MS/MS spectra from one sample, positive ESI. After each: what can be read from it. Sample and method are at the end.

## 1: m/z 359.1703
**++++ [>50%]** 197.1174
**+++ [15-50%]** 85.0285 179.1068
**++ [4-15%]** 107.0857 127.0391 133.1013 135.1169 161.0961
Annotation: [M+H]+ of C17H26O8; a weak lead is CC1(C)CC(OC2OC(CO)C(O)C(O)C2O)CC2(C)OC(=O)C=C12 or something close to it. Estimated probability 0.62. Eluted at 134 s. CE 30.
Structure candidates for C17H26O8 [M+H]+, most likely first: CC1(C)CC(OC2OC(CO)C(O)C(O)C2O)CC2(C)OC(=O)C=C12, p=0.62 | other, p=0.38
Peak formulas, by exact mass: 85.0285 C4H5O2+ | 107.0857 C8H11+ | 127.0391 C6H7O3+ | 133.1013 C10H13+ | 135.1169 C10H15+ | 161.0961 C11H13O+ loss of C6H14O7 | 179.1068 C11H15O2+ loss of C6H12O6 | 197.1174 C11H17O3+ loss of C6H10O5

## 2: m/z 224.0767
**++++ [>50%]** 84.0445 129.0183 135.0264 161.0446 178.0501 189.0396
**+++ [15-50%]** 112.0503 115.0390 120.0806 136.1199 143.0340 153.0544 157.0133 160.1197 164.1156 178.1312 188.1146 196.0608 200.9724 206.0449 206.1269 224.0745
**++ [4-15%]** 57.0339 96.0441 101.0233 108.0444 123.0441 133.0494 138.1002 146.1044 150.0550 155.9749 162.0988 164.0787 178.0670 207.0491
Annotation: Ion formula C7H14NO7+; adduct and structure open. Eluted at 135 s. CE 30.

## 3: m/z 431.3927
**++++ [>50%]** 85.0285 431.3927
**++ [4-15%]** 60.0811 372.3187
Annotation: Ion formula C25H52NO4+; adduct and structure open. What was isolated is the M+1 isotope of that ion. Estimated probability 0.94. Eluted at 136 s. CE 30.

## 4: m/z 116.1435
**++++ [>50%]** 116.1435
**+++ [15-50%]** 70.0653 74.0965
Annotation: Likely formula C7H17N ([M+H]+, ion C7H18N+). Likely class: Organonitrogen compounds. Estimated probability 0.88. Eluted at 141 s. CE 30.
Peak formulas, by exact mass: 74.0965 C4H12N+ loss of C3H6 | 116.1435 C7H18N+ (precursor)

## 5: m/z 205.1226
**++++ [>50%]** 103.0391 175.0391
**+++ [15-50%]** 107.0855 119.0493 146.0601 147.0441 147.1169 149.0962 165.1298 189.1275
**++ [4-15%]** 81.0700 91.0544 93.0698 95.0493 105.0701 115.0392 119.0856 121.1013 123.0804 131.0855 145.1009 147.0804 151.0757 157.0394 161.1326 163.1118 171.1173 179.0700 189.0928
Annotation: Ion formula probably C13H17O2+. Eluted at 141 s. CE 30.

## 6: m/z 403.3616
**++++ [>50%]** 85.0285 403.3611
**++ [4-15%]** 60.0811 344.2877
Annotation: Small ions: 85.0285 C4H5O2+, 60.0811 C3H10N+. Possible markers: 85.0285 (the acylcarnitine marker). Formula: undetermined. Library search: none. Eluted at 141 s. CE 30.

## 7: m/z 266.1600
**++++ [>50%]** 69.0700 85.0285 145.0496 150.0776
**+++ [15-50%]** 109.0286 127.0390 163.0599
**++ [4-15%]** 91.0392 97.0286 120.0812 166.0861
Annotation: Likely formula C11H20O6 ([M+NH4]+, ion C11H24NO6+). Estimated probability 0.95. Eluted at 144 s. CE 30.
Structure candidates for C11H20O6 [M+NH4]+, most likely first: CC(C)=CCOC1OC(CO)C(O)C(O)C1O, p=0.06 | 2-Methyl-2-buten-1-ol O-Glucopyranoside, CC=C(C)COC1OC(CO)C(O)C(O)C1O, p=0.06 | Crenulatin, C=CC(C)(C)OC1OC(CO)C(O)C(O)C1O, p=0.03 | other, p=0.85
Peak formulas, by exact mass: 69.0700 C5H9+ loss of C6H15NO6 | 85.0285 C4H5O2+ loss of C7H19NO4 | 91.0392 C3H7O3+ loss of C8H17NO3 | 97.0286 C5H5O2+ loss of C6H19NO4 | 109.0286 C6H5O2+ loss of C5H19NO4 | 127.0390 C6H7O3+ loss of C5H17NO3 | 145.0496 C6H9O4+ loss of C5H15NO2 | 163.0599 C6H11O5+ loss of C5H13NO | 166.0861 C9H12NO2+ loss of C2H12O4

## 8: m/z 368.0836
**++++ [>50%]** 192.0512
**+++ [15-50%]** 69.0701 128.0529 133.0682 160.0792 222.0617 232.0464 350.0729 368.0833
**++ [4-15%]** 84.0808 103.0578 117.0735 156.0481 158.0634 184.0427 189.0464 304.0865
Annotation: Ion formula probably C13H22NO7S2+. Estimated probability 0.81. Eluted at 145 s. CE 30.
Peak formulas, by exact mass: 69.0701 C5H9+ | 84.0808 C5H10N+ | 103.0578 C5H11S+ | 117.0735 C6H13S+ | 128.0529 C6H10NS+ | 133.0682 C6H13OS+ | 156.0481 C7H10NOS+ | 158.0634 C7H12NOS+ | 160.0792 C7H14NOS+ | 184.0427 C8H10NO2S+ loss of C5H12O5S | 192.0512 C7H14NOS2+ loss of C6H8O6 | 232.0464 C9H14NO2S2+ loss of C4H8O5 | 350.0729 C13H20NO6S2+ loss of H2O | 368.0833 C13H22NO7S2+ (precursor)

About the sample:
Organism: Arabidopsis thaliana
Acquired on: Thermo Q Exactive HF hybrid Orbitrap
Material: plant tissue
Method: HILIC amide, positive mode
Project: Arabidopsis Nit1 knockout metabolomics
Repository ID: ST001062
